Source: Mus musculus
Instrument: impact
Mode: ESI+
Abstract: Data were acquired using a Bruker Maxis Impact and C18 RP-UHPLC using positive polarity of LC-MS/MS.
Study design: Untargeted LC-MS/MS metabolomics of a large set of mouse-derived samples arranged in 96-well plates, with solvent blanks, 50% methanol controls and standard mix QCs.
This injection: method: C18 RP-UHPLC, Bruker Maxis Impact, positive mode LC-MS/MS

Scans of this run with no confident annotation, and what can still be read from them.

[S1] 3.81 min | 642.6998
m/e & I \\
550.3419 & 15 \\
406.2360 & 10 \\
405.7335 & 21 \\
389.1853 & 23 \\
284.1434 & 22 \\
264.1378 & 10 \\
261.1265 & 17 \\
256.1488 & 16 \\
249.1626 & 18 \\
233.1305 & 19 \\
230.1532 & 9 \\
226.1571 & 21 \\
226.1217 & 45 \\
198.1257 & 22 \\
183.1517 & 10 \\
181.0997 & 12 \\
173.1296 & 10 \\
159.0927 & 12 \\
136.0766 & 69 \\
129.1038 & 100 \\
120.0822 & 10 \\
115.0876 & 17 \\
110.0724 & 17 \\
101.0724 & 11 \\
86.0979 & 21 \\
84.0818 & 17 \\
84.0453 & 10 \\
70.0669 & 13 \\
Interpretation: Fragments with one fitting formula: 136.0766 C8H10NO+, 115.0876 C5H11N2O+, 84.0818 C5H10N+, 84.0453 C4H6NO+.

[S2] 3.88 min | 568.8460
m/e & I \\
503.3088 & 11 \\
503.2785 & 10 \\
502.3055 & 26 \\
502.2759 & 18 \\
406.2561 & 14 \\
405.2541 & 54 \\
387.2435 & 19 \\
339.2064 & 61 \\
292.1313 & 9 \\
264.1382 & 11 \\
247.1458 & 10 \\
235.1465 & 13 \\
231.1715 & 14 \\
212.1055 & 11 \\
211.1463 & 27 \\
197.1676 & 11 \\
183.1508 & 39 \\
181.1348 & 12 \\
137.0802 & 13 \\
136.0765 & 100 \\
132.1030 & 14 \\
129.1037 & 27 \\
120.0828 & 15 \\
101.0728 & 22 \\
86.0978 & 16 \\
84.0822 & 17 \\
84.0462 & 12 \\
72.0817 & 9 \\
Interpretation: Fragments with one fitting formula: 136.0765 C8H10NO+, 72.0817 C4H10N+.

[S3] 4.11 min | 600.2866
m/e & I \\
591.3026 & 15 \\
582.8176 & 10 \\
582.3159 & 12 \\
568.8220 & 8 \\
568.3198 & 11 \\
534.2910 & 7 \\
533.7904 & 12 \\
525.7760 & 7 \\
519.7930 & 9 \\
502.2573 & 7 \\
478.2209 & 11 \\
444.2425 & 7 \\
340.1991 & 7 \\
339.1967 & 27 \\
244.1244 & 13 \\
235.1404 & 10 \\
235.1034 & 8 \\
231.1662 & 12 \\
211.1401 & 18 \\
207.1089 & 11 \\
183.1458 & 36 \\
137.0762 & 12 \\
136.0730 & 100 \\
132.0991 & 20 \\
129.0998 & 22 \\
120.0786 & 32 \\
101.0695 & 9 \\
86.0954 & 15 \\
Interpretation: Fragments with one fitting formula: 86.0954 C5H12N+.

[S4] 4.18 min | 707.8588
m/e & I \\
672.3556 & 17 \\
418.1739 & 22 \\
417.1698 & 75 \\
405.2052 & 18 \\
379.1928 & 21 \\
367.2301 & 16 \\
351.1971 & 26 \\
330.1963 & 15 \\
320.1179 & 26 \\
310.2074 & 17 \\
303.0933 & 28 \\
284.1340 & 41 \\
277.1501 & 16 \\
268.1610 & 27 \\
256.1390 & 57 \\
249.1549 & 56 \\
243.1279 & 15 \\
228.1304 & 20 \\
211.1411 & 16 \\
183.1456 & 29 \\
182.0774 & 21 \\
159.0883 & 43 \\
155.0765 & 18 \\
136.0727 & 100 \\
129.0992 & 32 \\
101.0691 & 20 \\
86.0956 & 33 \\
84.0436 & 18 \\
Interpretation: Fragments with one fitting formula: 86.0956 C5H12N+.

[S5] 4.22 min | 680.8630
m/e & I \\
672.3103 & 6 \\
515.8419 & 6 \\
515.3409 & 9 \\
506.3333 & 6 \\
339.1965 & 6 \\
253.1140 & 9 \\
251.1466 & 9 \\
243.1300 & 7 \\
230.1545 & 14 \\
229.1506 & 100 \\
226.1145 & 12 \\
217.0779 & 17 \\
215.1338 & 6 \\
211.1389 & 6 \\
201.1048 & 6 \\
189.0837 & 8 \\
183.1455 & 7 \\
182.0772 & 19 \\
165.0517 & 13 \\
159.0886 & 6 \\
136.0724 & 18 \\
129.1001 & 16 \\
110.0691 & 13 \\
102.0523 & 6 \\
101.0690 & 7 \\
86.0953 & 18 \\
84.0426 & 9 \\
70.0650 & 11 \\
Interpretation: Fragments with one fitting formula: 86.0953 C5H12N+, 70.0650 C4H8N+.

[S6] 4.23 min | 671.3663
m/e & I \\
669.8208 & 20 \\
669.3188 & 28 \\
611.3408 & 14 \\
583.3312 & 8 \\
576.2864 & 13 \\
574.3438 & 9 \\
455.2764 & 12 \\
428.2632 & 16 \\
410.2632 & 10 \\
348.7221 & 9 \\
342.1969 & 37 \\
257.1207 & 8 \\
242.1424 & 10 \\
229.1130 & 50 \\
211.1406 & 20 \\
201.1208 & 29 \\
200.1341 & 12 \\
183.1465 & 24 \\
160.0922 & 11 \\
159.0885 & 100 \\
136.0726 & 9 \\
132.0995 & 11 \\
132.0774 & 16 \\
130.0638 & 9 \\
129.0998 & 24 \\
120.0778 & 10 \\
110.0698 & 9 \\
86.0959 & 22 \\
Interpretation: Mass differences fit C2H4O2 to 611.3408. Fragments with one fitting formula: 86.0959 C5H12N+.

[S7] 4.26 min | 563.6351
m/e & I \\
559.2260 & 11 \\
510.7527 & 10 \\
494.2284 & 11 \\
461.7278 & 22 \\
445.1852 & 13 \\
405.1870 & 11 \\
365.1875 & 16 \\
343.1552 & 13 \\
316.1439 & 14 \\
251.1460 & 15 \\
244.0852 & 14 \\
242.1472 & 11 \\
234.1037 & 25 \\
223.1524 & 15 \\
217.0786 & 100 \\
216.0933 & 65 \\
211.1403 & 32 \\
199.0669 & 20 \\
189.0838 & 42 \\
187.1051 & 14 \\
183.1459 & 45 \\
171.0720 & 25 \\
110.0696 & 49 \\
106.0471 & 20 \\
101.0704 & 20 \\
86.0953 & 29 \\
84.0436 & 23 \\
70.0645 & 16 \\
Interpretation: Fragments with one fitting formula: 101.0704 C4H9N2O+, 86.0953 C5H12N+, 70.0645 C4H8N+.

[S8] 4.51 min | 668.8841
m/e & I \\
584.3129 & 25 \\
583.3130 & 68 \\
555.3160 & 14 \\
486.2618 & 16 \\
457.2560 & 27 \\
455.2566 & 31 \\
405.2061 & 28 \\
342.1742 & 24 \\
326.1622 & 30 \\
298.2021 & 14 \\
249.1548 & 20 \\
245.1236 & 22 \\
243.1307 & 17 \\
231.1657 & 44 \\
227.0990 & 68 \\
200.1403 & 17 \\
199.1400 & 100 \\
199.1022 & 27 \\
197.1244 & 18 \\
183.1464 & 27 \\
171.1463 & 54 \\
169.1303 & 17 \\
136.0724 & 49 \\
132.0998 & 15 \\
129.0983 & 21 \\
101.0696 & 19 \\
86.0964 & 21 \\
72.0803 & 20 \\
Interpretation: Fragments with one fitting formula: 101.0696 C4H9N2O+, 86.0964 C5H12N+, 72.0803 C4H10N+.

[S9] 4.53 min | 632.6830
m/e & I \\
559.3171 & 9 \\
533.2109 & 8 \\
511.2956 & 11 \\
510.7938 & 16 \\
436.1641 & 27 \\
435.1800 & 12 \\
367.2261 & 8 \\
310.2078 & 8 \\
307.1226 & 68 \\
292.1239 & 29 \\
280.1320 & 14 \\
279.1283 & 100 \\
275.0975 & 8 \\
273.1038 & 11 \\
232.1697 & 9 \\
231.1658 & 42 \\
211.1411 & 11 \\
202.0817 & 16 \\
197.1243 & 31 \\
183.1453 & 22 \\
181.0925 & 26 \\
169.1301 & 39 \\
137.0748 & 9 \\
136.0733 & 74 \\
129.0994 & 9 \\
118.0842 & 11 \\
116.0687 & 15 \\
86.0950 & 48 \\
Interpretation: Fragments with one fitting formula: 86.0950 C5H12N+.

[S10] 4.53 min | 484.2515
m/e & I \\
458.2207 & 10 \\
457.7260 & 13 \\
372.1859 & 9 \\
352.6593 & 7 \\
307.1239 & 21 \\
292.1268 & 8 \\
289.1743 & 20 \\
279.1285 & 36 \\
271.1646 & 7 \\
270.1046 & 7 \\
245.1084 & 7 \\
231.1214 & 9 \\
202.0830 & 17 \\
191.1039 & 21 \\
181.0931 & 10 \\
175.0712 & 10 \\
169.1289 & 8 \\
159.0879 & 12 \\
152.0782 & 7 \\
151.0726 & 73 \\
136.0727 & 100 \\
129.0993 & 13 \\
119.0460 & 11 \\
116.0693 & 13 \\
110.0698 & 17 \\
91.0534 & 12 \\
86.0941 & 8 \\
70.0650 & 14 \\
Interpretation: Fragments with one fitting formula: 116.0693 C5H10NO2+, 70.0650 C4H8N+.

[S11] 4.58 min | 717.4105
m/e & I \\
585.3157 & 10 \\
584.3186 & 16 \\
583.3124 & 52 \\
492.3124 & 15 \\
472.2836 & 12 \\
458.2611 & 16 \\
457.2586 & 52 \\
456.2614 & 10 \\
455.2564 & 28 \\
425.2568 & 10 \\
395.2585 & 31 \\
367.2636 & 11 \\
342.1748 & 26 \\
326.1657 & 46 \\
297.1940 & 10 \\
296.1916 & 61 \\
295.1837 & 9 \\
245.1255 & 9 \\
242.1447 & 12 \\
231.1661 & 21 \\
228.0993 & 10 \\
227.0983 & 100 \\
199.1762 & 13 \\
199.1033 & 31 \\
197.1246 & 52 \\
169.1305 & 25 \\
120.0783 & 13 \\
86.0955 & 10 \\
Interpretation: Fragments with one fitting formula: 86.0955 C5H12N+.

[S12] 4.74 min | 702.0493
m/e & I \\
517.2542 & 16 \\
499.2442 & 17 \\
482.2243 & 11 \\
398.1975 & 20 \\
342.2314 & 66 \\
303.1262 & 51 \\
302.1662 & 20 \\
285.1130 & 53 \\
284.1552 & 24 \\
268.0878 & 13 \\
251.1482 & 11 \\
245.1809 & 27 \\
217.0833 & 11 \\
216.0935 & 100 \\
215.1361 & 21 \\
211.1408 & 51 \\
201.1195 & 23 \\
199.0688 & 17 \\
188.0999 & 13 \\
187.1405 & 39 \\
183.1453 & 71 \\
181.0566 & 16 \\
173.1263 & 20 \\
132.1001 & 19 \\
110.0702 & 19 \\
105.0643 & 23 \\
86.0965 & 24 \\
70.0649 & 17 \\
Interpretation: Fragments with one fitting formula: 86.0965 C5H12N+, 70.0649 C4H8N+.

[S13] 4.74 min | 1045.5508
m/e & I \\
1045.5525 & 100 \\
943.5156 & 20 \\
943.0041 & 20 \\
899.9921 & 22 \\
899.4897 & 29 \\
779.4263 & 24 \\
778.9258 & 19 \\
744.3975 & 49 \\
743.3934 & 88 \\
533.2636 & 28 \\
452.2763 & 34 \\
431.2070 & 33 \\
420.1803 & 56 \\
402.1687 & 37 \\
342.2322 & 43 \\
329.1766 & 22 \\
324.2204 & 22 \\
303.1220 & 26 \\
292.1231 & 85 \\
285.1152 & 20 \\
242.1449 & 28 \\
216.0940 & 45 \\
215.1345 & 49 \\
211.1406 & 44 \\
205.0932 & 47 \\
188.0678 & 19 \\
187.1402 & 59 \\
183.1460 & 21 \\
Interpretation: Mass differences fit C6H10O4 to 899.4897.

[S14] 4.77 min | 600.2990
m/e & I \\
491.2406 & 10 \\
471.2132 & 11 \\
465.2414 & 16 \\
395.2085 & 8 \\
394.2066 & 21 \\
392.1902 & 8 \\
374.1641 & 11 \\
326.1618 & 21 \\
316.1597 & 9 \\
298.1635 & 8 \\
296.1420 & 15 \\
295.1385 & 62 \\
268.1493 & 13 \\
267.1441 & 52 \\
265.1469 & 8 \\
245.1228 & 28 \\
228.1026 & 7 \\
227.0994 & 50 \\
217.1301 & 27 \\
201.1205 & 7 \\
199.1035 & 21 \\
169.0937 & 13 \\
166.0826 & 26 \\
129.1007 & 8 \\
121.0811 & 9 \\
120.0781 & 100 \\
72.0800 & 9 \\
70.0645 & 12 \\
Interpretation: Fragments with one fitting formula: 72.0800 C4H10N+, 70.0645 C4H8N+.

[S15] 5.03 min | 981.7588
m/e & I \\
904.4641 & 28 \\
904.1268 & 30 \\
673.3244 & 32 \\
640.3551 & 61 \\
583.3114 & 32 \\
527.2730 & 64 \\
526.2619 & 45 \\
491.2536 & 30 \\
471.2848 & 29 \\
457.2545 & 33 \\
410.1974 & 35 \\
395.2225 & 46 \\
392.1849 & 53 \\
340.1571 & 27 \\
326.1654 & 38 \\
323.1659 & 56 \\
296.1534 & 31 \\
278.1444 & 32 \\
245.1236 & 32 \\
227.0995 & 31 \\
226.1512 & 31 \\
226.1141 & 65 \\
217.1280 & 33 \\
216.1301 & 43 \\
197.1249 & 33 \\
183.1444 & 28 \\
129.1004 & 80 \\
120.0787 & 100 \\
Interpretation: Not annotated.

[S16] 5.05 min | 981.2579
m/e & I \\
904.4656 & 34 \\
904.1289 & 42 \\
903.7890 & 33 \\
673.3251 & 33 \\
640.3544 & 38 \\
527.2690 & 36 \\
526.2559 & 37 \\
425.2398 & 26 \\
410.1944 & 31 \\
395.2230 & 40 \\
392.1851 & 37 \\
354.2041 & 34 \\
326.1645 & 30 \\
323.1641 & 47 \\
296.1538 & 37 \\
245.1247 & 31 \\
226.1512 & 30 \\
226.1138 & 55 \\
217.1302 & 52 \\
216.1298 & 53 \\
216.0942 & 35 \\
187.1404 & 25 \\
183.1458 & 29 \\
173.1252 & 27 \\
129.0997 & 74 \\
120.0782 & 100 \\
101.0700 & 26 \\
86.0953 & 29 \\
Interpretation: Fragments with one fitting formula: 101.0700 C4H9N2O+, 86.0953 C5H12N+.

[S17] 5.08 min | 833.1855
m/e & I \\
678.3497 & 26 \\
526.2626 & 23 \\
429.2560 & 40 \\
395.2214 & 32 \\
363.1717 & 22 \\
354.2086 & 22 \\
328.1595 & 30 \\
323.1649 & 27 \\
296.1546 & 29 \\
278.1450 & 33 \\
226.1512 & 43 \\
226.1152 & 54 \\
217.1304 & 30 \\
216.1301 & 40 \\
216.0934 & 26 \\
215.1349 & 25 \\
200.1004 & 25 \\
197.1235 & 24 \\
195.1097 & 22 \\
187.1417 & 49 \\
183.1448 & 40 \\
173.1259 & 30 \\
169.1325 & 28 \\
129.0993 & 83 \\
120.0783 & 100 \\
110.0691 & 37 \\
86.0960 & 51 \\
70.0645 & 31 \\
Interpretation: Fragments with one fitting formula: 86.0960 C5H12N+, 70.0645 C4H8N+.

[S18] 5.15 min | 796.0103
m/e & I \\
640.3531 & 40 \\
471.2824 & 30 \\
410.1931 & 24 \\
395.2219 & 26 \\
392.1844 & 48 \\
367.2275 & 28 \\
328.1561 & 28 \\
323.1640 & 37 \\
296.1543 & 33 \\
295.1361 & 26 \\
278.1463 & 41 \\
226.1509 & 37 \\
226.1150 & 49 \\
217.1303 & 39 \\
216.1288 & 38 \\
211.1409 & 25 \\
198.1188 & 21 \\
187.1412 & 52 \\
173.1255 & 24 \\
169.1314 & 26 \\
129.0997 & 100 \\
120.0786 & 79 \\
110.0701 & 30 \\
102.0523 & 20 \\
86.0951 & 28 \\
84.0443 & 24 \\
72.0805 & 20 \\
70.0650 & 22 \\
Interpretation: Fragments with one fitting formula: 86.0951 C5H12N+, 84.0443 C4H6NO+, 72.0805 C4H10N+, 70.0650 C4H8N+.

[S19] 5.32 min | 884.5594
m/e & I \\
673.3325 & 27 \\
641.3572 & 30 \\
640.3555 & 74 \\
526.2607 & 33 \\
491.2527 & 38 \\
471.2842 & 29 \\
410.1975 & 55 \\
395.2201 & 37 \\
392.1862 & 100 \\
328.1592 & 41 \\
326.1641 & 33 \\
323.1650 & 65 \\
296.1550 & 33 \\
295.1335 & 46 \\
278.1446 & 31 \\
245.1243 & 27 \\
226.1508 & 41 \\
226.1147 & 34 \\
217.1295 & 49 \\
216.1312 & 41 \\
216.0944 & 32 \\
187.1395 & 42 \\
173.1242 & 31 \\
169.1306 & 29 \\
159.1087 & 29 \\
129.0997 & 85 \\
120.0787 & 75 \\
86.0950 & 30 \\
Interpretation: Unknown.
